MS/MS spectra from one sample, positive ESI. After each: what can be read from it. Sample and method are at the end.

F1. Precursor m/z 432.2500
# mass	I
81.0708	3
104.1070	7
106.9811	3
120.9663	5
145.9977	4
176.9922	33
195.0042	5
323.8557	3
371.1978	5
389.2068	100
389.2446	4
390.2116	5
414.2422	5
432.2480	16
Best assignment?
Likely the lipid LPE O-14:1 (C19H40NO6P, [M+Na]+). (p = 0.87). Retention 5.7 min.

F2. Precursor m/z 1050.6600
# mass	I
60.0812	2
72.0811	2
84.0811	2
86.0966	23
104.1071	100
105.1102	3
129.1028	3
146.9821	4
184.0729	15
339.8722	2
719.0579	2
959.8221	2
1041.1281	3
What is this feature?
Fragments with one fitting formula: 104.1071 C5H14NO+, 86.0966 C5H12N+. Often a marker: 104.1071 (choline); isomers are possible. No formula scored well. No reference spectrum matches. Retention 6.1 min.

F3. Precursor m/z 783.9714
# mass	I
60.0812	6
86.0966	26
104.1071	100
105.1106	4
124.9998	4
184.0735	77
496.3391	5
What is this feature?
Fragments with one fitting formula: 104.1071 C5H14NO+, 86.0966 C5H12N+, 60.0812 C3H10N+. Often a marker: 104.1071 (choline); isomers are possible. No formula scored well. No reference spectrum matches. Retention 6.3 min.

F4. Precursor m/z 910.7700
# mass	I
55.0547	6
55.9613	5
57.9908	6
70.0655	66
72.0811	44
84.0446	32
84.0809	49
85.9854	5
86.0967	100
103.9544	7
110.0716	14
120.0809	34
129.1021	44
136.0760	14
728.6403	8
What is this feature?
Fragments with one fitting formula: 129.1021 C6H13N2O+, 86.0967 C5H12N+, 84.0809 C5H10N+, 72.0811 C4H10N+, 70.0655 C4H8N+. Often a marker: 86.0967 (leucine or isoleucine immonium), 84.0809 (lysine or pipecolate immonium), 70.0655 (proline immonium); isomers are possible. No formula scored well. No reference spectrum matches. Retention 4.7 min.

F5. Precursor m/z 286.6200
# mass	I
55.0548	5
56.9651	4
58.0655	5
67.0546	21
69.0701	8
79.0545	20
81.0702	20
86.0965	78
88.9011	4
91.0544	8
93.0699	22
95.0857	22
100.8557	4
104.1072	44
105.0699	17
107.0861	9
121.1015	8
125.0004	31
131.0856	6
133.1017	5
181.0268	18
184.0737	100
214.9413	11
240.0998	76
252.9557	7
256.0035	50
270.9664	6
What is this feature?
Fragments with one fitting formula: 86.0965 C5H12N+, 81.0702 C6H9+, 79.0545 C6H7+, 69.0701 C5H9+, 67.0546 C5H7+. No formula scored well. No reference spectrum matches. Retention 5.7 min.

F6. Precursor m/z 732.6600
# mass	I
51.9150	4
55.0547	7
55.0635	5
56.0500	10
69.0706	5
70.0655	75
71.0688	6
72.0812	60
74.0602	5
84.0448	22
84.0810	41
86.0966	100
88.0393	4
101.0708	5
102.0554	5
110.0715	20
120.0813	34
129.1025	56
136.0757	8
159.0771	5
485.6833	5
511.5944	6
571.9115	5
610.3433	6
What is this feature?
Fragments with one fitting formula: 129.1025 C6H13N2O+, 86.0966 C5H12N+, 84.0810 C5H10N+, 72.0812 C4H10N+, 70.0655 C4H8N+. Often a marker: 86.0966 (leucine or isoleucine immonium), 84.0810 (lysine or pipecolate immonium), 70.0655 (proline immonium); isomers are possible. No formula scored well. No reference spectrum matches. Retention 5.0 min.

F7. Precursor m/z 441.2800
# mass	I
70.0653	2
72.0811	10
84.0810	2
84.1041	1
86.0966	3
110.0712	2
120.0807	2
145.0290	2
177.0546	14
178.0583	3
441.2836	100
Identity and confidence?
Fragments with one fitting formula: 120.0807 C8H10N+, 110.0712 C5H8N3+, 86.0966 C5H12N+, 84.0810 C5H10N+, 72.0811 C4H10N+. Often a marker: 120.0807 (phenylalanine immonium), 86.0966 (leucine or isoleucine immonium), 84.0810 (lysine or pipecolate immonium); isomers are possible. No formula scored well. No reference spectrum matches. Retention 4.5 min.

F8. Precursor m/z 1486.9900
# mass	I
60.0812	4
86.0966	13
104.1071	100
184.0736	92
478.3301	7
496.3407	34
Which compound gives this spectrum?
Fragments with one fitting formula: 104.1071 C5H14NO+, 86.0966 C5H12N+. Often a marker: 104.1071 (choline); isomers are possible. No formula scored well. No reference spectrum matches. Retention 6.2 min.

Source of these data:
Species: Mus musculus
MS platform: Q Exactive
Method: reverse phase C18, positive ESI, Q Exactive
Material: stomach
Extract: methanol-water (1:1)
Study: ABX 3D Mouse Plates 1-16
MassIVE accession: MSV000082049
